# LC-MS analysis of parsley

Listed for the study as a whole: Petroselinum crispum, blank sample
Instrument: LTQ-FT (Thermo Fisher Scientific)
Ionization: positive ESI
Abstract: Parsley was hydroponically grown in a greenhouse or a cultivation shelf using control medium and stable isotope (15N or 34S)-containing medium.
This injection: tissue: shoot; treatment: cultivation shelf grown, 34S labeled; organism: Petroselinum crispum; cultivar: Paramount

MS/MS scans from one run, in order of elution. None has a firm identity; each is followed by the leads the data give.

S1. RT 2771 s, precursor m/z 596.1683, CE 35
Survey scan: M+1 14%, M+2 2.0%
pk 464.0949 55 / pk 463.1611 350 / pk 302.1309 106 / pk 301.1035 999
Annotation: Ion formula C27H31O15+; adduct and structure open. The selected precursor is its M+1 isotope peak.

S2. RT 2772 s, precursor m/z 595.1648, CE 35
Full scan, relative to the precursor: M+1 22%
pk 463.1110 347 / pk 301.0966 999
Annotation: Tentative composition C27H31O15+. A better scan would help confirm this. Some main peaks are unassigned, so the spectrum may be mixed.

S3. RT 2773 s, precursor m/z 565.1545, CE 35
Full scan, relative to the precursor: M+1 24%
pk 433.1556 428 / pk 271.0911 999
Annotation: Tentative composition C26H29O14+. A better scan would help confirm this. Some main peaks are unassigned, so the spectrum may be mixed.

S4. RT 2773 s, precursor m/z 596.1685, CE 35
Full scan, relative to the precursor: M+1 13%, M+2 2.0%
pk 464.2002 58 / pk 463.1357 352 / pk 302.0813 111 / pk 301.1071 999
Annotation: Tentative composition C27H31O15+. The selected precursor is its M+1 isotope peak. Estimated probability 0.88.

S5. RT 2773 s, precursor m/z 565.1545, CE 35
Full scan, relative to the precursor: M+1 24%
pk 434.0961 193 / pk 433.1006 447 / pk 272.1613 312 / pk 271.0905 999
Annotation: Tentative composition C26H29O14+. A better scan would help confirm this. Some main peaks are unassigned, so the spectrum may be mixed.

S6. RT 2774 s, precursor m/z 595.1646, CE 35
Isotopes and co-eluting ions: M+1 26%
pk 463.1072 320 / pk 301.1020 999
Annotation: Tentative composition C27H31O15+. A better scan would help confirm this. Estimated probability 0.88.

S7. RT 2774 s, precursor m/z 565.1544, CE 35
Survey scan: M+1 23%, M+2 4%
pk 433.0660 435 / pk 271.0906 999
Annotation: Tentative composition C26H29O14+. A better scan would help confirm this. Some main peaks are unassigned, so the spectrum may be mixed.

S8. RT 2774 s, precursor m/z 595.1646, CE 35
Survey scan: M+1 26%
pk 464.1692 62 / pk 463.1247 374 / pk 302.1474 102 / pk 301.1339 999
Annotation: Tentative composition C27H31O15+. A better scan would help confirm this. Some main peaks are unassigned, so the spectrum may be mixed.

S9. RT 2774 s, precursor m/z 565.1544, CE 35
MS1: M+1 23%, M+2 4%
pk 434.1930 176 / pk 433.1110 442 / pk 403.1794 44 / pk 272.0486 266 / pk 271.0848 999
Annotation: Neutral losses: C5H8O4 to 433.1110. Tentative composition C26H29O14+. A better scan would help confirm this. Some main peaks are unassigned, so the spectrum may be mixed.

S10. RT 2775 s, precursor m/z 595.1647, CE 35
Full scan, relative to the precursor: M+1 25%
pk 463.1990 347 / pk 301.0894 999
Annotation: Tentative composition C27H31O15+. A better scan would help confirm this.

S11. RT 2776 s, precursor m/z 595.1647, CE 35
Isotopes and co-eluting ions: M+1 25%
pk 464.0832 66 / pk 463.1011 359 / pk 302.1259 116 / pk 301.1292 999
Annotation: Tentative composition C27H31O15+. A better scan would help confirm this. Estimated probability 0.88.

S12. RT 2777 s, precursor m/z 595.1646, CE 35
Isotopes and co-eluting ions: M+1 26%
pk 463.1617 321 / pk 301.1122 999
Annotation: Tentative composition C27H31O15+. Estimated probability 0.89.

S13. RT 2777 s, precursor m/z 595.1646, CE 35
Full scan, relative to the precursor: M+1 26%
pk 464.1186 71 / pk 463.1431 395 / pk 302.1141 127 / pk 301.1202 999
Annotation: Tentative composition C27H31O15+. A better scan would help confirm this.

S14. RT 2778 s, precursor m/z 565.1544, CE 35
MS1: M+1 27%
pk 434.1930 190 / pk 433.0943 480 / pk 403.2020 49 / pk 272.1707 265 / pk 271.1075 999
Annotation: Tentative composition C26H29O14+. A better scan would help confirm this. Some main peaks are unassigned, so the spectrum may be mixed.

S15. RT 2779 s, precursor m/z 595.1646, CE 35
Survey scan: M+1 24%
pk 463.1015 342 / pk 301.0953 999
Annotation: Tentative composition C27H31O15+. A better scan would help confirm this. Some main peaks are unassigned, so the spectrum may be mixed.

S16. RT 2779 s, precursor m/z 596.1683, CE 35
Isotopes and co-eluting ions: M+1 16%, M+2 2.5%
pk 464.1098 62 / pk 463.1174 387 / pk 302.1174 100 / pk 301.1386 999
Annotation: Tentative composition C27H31O15+. The selected precursor is its M+1 isotope peak.

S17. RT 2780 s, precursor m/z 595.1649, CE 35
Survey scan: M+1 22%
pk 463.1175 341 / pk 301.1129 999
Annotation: Tentative composition C27H31O15+. A better scan would help confirm this. Estimated probability 0.88.

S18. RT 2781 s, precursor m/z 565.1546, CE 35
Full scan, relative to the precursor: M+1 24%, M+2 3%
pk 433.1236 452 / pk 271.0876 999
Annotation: Tentative composition C26H29O14+. A better scan would help confirm this. Some main peaks are unassigned, so the spectrum may be mixed.

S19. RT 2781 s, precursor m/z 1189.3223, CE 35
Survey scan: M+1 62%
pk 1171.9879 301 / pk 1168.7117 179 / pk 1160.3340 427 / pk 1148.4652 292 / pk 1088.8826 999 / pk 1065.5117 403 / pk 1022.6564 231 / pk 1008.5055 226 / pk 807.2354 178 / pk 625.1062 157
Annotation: Tentative composition C54H61O30+. Some main peaks are unassigned, so the spectrum may be mixed.

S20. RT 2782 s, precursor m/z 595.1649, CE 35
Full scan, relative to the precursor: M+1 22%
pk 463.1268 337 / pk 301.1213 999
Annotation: Ion formula C27H31O15+; adduct and structure open. A better scan would help confirm this. Estimated probability 0.98.
Chance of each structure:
  COc1cc(OC2OC(COC3OCC(O)C(O)C3O)C(O)C(O)C2O)c2c(-c3ccc(O)c(O)c3)cc(=O)oc2c1 as [M+H]+ (0.11)
  Peonidin 3-O-sambubioside, COc1cc(-c2[o+]c3cc(O)cc(O)c3cc2OC2OC(CO)C(O)C(O)C2OC2OCC(O)C(O)C2O)ccc1O as [M]+ (0.08)
  3'-Methoxyapiin, COc1cc(-c2cc(=O)c3c(O)cc(OC4OC(CO)C(O)C(O)C4OC4OCC(O)(CO)C4O)cc3o2)ccc1O as [M+H]+ (0.04)
  not listed (0.77)

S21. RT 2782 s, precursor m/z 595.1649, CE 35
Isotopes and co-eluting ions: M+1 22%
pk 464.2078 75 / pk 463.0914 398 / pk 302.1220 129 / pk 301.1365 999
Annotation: Ion formula C27H31O15+; adduct and structure open. A better scan would help confirm this. Some main peaks are unassigned, so the spectrum may be mixed.

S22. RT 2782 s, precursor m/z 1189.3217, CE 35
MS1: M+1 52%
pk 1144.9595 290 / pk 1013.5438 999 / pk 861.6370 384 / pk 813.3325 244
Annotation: Tentative composition C54H61O30+. Some main peaks are unassigned, so the spectrum may be mixed.

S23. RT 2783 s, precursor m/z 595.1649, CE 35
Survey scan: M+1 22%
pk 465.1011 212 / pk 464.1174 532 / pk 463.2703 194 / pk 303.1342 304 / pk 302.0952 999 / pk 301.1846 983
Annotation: Ion formula C27H31O15+; adduct and structure open. A better scan would help confirm this. Estimated probability 0.97.

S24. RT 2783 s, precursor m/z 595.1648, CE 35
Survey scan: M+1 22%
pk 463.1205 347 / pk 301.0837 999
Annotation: Tentative composition C27H31O15+. A better scan would help confirm this.

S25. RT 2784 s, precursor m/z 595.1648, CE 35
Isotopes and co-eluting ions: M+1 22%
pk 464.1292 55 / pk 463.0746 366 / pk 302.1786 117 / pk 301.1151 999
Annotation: Tentative composition C27H31O15+. A better scan would help confirm this.

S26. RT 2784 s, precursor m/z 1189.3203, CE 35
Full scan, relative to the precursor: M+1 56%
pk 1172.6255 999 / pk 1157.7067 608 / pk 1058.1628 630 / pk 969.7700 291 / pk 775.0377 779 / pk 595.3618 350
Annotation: Tentative composition C54H61O30+. A better scan would help confirm this. Some main peaks are unassigned, so the spectrum may be mixed.

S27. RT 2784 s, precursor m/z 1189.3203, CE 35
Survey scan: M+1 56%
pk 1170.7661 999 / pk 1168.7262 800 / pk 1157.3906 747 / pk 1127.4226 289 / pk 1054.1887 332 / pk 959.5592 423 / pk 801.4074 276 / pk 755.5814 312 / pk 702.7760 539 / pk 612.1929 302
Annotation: Tentative composition C54H61O30+. A better scan would help confirm this. Some main peaks are unassigned, so the spectrum may be mixed.

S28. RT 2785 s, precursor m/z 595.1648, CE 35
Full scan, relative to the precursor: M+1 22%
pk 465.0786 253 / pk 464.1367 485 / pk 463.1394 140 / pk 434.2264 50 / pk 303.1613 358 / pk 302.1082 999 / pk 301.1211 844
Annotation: Tentative composition C27H31O15+. A better scan would help confirm this. Estimated probability 0.90.

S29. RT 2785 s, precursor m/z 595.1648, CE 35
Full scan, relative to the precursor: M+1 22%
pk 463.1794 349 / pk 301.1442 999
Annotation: Tentative composition C27H31O15+. A better scan would help confirm this. Estimated probability 0.90.

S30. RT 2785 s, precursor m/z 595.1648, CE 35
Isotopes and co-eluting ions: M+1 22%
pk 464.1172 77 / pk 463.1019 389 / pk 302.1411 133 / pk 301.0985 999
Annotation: Tentative composition C27H31O15+. A better scan would help confirm this.

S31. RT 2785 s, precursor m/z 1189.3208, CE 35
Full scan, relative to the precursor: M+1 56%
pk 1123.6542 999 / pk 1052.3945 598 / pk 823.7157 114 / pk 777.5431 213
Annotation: Tentative composition C54H61O30+. A better scan would help confirm this. Some main peaks are unassigned, so the spectrum may be mixed.

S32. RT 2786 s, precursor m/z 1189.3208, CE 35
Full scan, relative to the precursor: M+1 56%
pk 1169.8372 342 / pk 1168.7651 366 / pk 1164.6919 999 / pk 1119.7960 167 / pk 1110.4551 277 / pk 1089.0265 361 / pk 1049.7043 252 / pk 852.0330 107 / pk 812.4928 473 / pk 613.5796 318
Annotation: Tentative composition C54H61O30+. A better scan would help confirm this. Some main peaks are unassigned, so the spectrum may be mixed.

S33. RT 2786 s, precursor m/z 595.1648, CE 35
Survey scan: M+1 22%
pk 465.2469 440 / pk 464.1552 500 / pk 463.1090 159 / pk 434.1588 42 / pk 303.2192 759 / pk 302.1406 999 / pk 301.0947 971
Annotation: Tentative composition C27H31O15+. A better scan would help confirm this.

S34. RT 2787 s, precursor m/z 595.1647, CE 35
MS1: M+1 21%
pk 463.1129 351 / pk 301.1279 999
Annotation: Tentative composition C27H31O15+. A better scan would help confirm this. Estimated probability 0.88.
